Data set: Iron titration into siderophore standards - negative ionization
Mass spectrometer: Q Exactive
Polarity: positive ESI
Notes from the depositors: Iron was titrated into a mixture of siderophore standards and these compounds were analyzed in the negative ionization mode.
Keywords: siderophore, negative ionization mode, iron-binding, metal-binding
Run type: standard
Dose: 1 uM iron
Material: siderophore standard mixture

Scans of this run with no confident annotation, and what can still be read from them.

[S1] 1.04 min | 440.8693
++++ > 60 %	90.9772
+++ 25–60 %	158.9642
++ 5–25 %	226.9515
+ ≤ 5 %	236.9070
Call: Likely inorganic or metal-containing ion. Estimated probability 0.80.

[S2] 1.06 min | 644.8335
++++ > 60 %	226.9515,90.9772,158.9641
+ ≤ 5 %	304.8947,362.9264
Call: Likely inorganic or metal-containing ion. Estimated probability 0.80.

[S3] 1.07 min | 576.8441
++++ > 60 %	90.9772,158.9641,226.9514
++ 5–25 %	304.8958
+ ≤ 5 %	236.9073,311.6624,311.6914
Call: Likely inorganic or metal-containing ion. Estimated probability 0.80.

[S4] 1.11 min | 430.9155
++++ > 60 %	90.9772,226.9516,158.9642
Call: Reads as salt cluster ion (C6H6O12Na7+). Estimated probability 0.84.

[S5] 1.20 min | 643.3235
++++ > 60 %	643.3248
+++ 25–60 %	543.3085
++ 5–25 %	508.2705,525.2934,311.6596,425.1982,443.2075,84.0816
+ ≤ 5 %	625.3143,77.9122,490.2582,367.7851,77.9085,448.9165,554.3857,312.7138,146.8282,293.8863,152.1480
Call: Neutral losses: H2O to 625.3143. No confident formula. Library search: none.

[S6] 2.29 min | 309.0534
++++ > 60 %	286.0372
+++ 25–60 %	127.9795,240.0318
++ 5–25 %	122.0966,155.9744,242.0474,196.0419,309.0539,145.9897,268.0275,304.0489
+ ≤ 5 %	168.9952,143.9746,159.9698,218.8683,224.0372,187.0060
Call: Reads as iron adduct ion (FeC12H17N2O4+). Estimated probability 0.66.

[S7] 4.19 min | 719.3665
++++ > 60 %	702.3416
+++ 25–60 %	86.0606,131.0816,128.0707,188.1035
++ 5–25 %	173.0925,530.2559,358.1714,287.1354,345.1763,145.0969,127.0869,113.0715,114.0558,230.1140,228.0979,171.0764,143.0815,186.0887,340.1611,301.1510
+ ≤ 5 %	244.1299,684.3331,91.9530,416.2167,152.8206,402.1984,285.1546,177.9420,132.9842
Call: Neutral losses: NH3 to 702.3416. Small ions: 173.0925 C7H13N2O3+, 171.0764 C7H11N2O3+, 145.0969 C6H13N2O2+, 143.0815 C6H11N2O2+, 131.0816 C5H11N2O2+, 128.0707 C6H10NO2+, 127.0869 C6H11N2O+, 113.0715 C5H9N2O+. No confident formula. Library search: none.

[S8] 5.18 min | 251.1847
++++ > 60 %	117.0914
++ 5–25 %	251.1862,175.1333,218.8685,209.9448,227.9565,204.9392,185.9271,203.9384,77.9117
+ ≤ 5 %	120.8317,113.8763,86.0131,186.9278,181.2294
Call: C12H27O5+; most likely C12H26O5 as [M+H]+. No structure assigned. A better scan would help confirm this. Estimated probability 0.78.
Chance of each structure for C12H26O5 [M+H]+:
21% CC(O)COCC(C)OC(C)COCC(C)O
13% Tetrapropylene glycol, CC(O)COC(C)COC(C)COC(C)CO
12% CC(O)COC(C)COCC(C)OCC(C)O
6% 1-[2-[2-(2-hydroxypropoxy)propoxy]propoxy]propan-2-ol, CC(O)COCC(C)OCC(C)OCC(C)O
6% 3-[3-[3-(3-hydroxypropoxy)propoxy]propoxy]propan-1-ol, OCCCOCCCOCCCOCCCO
42% something else
Assigned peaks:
251.1862 C12H27O5+ precursor
175.1333 C9H19O3+
117.0914 C6H13O2+

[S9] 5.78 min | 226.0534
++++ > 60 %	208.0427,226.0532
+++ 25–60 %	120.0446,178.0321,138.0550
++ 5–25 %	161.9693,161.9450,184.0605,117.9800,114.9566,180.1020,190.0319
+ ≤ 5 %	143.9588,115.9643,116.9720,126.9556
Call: C10H12NO3S+; most likely C10H11NO3S as [M+H]+. No structure assigned. A better scan would help confirm this. Estimated probability 0.89.
Chance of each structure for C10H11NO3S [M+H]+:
5% OCC1N=C(c2ccccc2O)SC1O (in silico)
4% Oc1ccccc1C1=NC(C(O)O)CS1 (in silico)
3% OCC1(O)CSC(c2ccccc2O)=N1 (in silico)
88% something else
Assigned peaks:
226.0532 C10H12NO3S+ precursor
208.0427 C10H10NO2S+
190.0319 C10H8NOS+
178.0321 C9H8NOS+
138.0550 C7H8NO2+
120.0446 C7H6NO+

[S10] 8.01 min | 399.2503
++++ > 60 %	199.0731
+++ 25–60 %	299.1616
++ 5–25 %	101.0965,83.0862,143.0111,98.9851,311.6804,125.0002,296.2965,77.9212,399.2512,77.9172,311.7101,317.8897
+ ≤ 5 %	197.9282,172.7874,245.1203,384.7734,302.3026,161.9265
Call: [M+H]+ of C18H39O7P, probably Tri(butoxyethyl)phosphate, CCCCOCCOP(=O)(OCCOCCCC)OCCOCCCC. Class: Organic phosphoric acids and derivatives. Estimated probability 0.88.
Chance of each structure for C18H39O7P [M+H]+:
88% Tri(butoxyethyl)phosphate, CCCCOCCOP(=O)(OCCOCCCC)OCCOCCCC
12% something else
Assigned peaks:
399.2512 C18H40O7P+ precursor
299.1616 C12H28O6P+ from *OP(=O)(OCCOCCCC)OCCOCCCC
199.0731 C6H16O5P+
143.0111 C2H8O5P+
125.0002 C2H6O4P+
101.0965 C6H13O+ from *CCOCCCC
98.9851 H4O4P+
83.0862 C6H11+

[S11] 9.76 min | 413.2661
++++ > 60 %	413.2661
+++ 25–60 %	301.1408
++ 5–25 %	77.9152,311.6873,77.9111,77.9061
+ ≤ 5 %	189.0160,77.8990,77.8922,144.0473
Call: Tentatively Dioctyl Phthalate, CCCCCCCCOC(=O)c1ccccc1C(=O)OCCCCCCCC or a related isomer (C24H38O4, [M+Na]+).
